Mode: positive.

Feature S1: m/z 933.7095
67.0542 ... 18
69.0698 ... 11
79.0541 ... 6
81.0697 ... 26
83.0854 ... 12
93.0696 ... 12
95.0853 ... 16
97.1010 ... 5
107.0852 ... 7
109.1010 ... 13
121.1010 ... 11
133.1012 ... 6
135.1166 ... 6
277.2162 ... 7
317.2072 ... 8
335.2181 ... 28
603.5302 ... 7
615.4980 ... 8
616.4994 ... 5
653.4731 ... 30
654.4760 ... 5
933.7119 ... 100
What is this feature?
Ion formula probably C57H98NaO8+. Observed at 11.7 min.
Annotated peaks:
- 67.0542 C5H7+
- 69.0698 C5H9+
- 79.0541 C6H7+
- 81.0697 C6H9+
- 83.0854 C6H11+
- 93.0696 C7H9+
- 95.0853 C7H11+
- 97.1010 C7H13+
- 107.0852 C8H11+
- 109.1010 C8H13+
- 133.1012 C10H13+
- 135.1166 C10H15+
- 277.2162 C18H29O2+
- 317.2072 C18H30NaO3+
- 335.2181 C18H32NaO4+
- 603.5302 C37H72NaO4+
- 615.4980 C39H67O5+
- 653.4731 C39H66NaO6+
- 933.7119 C57H98NaO8+ precursor

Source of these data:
Species: Alternaria
Acquired on: Q Exactive
This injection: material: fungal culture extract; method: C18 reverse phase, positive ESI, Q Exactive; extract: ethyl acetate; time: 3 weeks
Project: Chemical and Genetic Fungal Diversity
